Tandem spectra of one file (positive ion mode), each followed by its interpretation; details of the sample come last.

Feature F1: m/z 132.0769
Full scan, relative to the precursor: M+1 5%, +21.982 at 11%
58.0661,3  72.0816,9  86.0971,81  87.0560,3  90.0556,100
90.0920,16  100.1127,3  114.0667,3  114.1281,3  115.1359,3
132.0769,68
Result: Likely Creatine, CN(CC(=O)O)C(=N)N (C4H9N3O2, [M+H]+). Likely class: Carboxylic acids and derivatives. tR 15 s. Energy setting: 30.
Chance of each structure for C4H9N3O2 [M+H]+: Creatine, CN(CC(=O)O)C(=N)N: 0.86; not listed: 0.14
Annotated peaks: 132.0769: C4H10N3O2+ precursor; 90.0556: C3H8NO2+ (CH2N2 lost)

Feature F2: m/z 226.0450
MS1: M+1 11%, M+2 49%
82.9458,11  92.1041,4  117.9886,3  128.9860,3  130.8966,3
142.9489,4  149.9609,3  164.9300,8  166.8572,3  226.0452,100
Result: Reads as inorganic or metal-containing ion. tR 14 s. Energy setting: 30.

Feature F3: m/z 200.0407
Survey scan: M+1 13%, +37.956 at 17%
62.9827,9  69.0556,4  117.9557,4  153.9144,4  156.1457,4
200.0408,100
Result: Reads as inorganic or metal-containing ion. tR 18 s. Energy setting: 30.

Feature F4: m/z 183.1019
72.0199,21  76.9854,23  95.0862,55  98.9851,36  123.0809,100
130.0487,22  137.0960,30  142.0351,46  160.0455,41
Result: Ion formula C10H15O3+; adduct and structure open. This scan alone may not settle the call. The spectrum may be mixed. tR 6 s. Energy setting: 30.

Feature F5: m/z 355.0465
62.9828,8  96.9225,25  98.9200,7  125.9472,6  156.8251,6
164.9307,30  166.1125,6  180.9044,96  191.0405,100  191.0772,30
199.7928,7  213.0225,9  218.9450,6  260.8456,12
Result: Reads as inorganic or metal-containing ion. The spectrum may be mixed. tR 17 s. Energy setting: 30.

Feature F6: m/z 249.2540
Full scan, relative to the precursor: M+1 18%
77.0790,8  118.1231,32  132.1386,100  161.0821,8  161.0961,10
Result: Low-mass fragments fit 132.1386 C7H18NO+, 118.1231 C6H16NO+. Formula: undetermined. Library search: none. tR 3 s. Energy setting: 30.

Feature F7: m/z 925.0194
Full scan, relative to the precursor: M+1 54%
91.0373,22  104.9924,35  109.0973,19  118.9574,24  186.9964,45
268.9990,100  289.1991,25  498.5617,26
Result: Probably not a sample metabolite as such: salt cluster ion, C22H33O22Na12+. tR 21 s. Energy setting: 30.

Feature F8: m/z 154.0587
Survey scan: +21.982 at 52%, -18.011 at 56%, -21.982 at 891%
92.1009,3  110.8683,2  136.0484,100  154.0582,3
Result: Likely formula C4H9N3O2 ([M+Na]+, ion C4H9N3NaO2+). Likely class: Carboxylic acids and derivatives. tR 15 s. Energy setting: 30.
Chance of each structure for C4H9N3O2 [M+Na]+: Creatine, CN(CC(=O)O)C(=N)N: 0.36; not listed: 0.64
Annotated peaks: 154.0582: C4H9N3NaO2+ precursor; 136.0484: C4H7N3NaO+ (H2O lost)

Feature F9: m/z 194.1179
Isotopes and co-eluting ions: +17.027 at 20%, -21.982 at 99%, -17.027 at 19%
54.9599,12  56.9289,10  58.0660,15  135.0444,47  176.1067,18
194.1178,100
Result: Mass differences fit C3H9N to 135.0444. Low-mass fragments fit 58.0660 C3H8N+. Formula: undetermined. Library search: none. tR 6 s. Energy setting: 30.

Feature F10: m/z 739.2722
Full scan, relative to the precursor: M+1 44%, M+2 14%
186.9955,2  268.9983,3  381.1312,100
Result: Best ion formula, uncertain: C40H44NaO12+. tR 18 s. Energy setting: 30.

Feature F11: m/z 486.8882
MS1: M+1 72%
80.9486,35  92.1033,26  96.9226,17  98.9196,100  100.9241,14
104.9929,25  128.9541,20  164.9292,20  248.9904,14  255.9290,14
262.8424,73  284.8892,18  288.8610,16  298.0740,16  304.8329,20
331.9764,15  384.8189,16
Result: Reads as inorganic or metal-containing ion. tR 18 s. Energy setting: 30.

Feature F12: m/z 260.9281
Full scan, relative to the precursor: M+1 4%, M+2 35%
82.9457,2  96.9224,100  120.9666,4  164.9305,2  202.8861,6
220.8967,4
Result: Reads as inorganic or metal-containing ion. tR 17 s. Energy setting: 30.

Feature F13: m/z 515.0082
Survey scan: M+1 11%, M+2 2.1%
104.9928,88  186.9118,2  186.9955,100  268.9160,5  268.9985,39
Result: Ranked ion formulas (unconfirmed): C10H21NaO18PS+, score 0.11. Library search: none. tR 16 s. Energy setting: 30.

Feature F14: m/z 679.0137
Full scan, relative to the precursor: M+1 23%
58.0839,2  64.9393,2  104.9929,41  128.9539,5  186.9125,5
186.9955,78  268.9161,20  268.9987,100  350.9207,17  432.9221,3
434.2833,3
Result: Probably not a sample metabolite as such: salt cluster ion, C16H24O16Na9+. tR 22 s. Energy setting: 30.

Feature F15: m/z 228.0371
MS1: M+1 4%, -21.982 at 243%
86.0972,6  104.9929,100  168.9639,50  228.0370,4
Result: Mass differences fit C3H9N to 168.9639. Formula: undetermined. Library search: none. tR 23 s. Energy setting: 30.

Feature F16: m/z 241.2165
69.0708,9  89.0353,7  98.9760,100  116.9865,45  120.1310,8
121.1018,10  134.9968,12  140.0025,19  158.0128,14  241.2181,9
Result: Low-mass fragments fit 69.0708 C5H9+. Formula: undetermined. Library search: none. The spectrum may be mixed. tR 4 s. Energy setting: 30.

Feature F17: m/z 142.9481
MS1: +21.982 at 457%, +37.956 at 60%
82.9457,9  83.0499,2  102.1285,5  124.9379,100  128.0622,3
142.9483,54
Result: Mass differences fit H2O to 124.9379. Formula: undetermined. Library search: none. tR 21 s. Energy setting: 30.

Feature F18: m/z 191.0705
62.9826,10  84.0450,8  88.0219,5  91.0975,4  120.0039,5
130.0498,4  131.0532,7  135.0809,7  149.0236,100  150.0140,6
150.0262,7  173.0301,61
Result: Best ion formula, uncertain: C11H11O3+. The spectrum may be mixed. tR 12 s. Energy setting: 30.
Chance of each structure for C11H12O4 [M+H-H2O]+: 2-propoxycarbonylbenzoic acid, CCCOC(=O)c1ccccc1C(=O)O: 0.12; not listed: 0.88
Annotated peaks: 149.0236: C8H5O3+ (C3H6 lost); 135.0809: C9H11O+ (C2O2 lost)

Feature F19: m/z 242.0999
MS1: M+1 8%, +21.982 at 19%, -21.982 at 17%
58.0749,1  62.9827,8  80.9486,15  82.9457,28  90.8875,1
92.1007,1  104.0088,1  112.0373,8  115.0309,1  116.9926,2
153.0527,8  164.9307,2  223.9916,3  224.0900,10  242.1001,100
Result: Best ion formula, uncertain: C9H17NNaO5+. The call may need more than this one scan. tR 13 s. Energy setting: 30.

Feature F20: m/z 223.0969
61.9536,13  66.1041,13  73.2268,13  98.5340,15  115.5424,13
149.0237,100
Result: Likely formula C12H14O4 ([M+H]+, ion C12H15O4+). This scan alone may not settle the call. The spectrum may be mixed. tR 7 s. Energy setting: 30.
Chance of each structure for C12H14O4 [M+H]+: Diethyl phthalate, CCOC(=O)c1ccccc1C(=O)OCC: 0.39; Monobutyl phthalate, CCCCOC(=O)c1ccccc1C(=O)O: 0.20; not listed: 0.41
Annotated peaks: 149.0237: C8H5O3+ (C4H10O lost)

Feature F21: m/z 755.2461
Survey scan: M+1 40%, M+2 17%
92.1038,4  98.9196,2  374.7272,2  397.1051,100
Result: Ranked ion formulas (unconfirmed): C28H43N4O20+, score 0.13. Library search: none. tR 19 s. Energy setting: 30.

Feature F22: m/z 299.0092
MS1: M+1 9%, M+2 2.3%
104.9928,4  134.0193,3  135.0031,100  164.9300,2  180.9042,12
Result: Ranked ion formulas (unconfirmed): C7H12N2O7PS+, score 0.19. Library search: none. tR 17 s. Energy setting: 30.

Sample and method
Source: Homo sapiens
MS platform: Thermo Q Exactive Orbitrap
Run details: material: melanoma cells; method: positive ion mode, C18 reversed phase; strain: A375; extract: methanol; chromatography: Reversed phase; Phenomenex Kinetex C18 (30 x 2.1mm,1.7 um)
Data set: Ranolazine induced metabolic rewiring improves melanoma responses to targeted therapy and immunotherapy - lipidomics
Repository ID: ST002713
